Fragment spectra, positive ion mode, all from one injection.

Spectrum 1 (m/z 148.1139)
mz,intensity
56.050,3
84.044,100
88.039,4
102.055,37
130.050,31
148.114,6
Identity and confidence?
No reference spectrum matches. Formula: undetermined. Eluted at 96 s.

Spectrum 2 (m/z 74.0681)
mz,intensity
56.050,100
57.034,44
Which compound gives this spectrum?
Best ion formula, uncertain: C4H9O+. The selected precursor is its M+1 isotope peak. Eluted at 96 s.

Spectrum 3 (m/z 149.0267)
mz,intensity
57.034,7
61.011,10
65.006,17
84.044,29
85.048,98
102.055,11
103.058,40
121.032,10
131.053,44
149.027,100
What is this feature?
Ion formula C5H9O3S+; adduct and structure open. A better scan would help confirm this. Some main peaks are unassigned, so the spectrum may be mixed. Eluted at 98 s.

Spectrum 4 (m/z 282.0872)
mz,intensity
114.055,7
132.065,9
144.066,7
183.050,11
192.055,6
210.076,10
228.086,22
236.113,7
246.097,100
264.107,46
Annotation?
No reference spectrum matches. Formula: undetermined. Fragments with one fitting formula: 144.066 C6H10NO3+, 114.055 C5H8NO2+. Eluted at 98 s.

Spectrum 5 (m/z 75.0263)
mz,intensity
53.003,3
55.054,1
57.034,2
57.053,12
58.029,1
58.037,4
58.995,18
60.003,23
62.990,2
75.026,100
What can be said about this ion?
Ion formula C3H7S+; adduct and structure open. Possibly formed in the source. Eluted at 99 s.
Assigned peaks: 58.995: C2H3S+ (CH4 lost); 75.026: C3H7S+ (precursor)

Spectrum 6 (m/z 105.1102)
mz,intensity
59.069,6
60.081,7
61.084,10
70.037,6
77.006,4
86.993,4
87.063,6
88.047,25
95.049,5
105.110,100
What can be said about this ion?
Ion formula C5H14NO+; adduct and structure open. The selected precursor is its M+1 isotope peak. Eluted at 99 s.

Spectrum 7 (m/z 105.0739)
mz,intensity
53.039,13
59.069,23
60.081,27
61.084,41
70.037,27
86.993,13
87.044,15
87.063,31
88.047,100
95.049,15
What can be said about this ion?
Ion formula C4H10NO2+; adduct and structure open. The selected precursor is its M+1 isotope peak. Eluted at 99 s.

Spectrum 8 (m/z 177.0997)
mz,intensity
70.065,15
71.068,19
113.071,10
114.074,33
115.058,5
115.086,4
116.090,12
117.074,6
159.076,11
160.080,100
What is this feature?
Ion formula C8H14N2NaO+; adduct and structure open. This ion alone may not settle the call. Some main peaks are unassigned, so the spectrum may be mixed. Eluted at 99 s.

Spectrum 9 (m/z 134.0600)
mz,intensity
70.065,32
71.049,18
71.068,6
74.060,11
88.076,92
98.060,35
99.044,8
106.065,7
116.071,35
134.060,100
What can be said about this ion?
Best ion formula, uncertain: C8H8NO+. Eluted at 100 s.

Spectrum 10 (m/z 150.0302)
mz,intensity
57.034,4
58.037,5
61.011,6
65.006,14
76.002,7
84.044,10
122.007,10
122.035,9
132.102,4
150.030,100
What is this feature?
Ion formula C5H9O3S+; adduct and structure open. The selected precursor is its M+1 isotope peak. Eluted at 100 s.

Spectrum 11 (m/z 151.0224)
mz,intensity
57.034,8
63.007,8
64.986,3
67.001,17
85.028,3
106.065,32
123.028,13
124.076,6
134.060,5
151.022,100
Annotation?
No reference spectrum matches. Formula: undetermined. Precursor loses CO to 123.028. Fragments with one fitting formula: 85.028 C4H5O2+. Eluted at 100 s.

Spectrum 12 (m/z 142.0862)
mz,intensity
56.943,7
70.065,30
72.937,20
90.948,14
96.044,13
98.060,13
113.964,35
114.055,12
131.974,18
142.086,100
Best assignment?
Ion formula C7H12NO2+; adduct and structure open. Eluted at 100 s.
Structure candidates, most likely first: 0.11 Icofungipen, C=C1CC(N)C(C(=O)O)C1 as [M+H]+; 0.09 8-azabicyclo[3.2.1]octane-1,2,7-triol, OC1CCC2CC(O)C1(O)N2 as [M+H-H2O]+; 0.80 not listed
Assigned peaks: 70.065: C4H8N+ (C3H4O2 lost); 96.044: C5H6NO+ (C2H6O lost); 98.060: C5H8NO+ (C2H4O lost); 114.055: C5H8NO2+ (C2H4 lost); 142.086: C7H12NO2+ (precursor)

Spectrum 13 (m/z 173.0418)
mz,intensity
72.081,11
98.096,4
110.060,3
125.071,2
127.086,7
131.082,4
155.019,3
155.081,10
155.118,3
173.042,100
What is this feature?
Best ion formula, uncertain: C5H10NaO5+. This ion alone may not settle the call. Eluted at 101 s.

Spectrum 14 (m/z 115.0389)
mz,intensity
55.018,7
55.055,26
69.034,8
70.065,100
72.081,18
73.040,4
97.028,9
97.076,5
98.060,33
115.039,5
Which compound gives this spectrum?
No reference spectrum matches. Formula: undetermined. Fragments with one fitting formula: 97.028 C5H5O2+, 69.034 C4H5O+, 55.055 C4H7+, 55.018 C3H3O+. Eluted at 101 s.

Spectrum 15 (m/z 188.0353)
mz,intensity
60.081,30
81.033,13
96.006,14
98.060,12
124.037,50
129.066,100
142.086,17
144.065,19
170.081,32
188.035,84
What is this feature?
Ion formula C5H11NNaO3S+; adduct and structure open. A better scan would help confirm this. Eluted at 101 s.

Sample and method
Sample origin: Homo sapiens
Extract: wet
Material: stool
Treatment: vegan diet
Method: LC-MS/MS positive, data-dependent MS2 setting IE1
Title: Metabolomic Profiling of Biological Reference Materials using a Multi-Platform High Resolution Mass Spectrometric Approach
Keywords: Metabolomics, Biofluid
MassIVE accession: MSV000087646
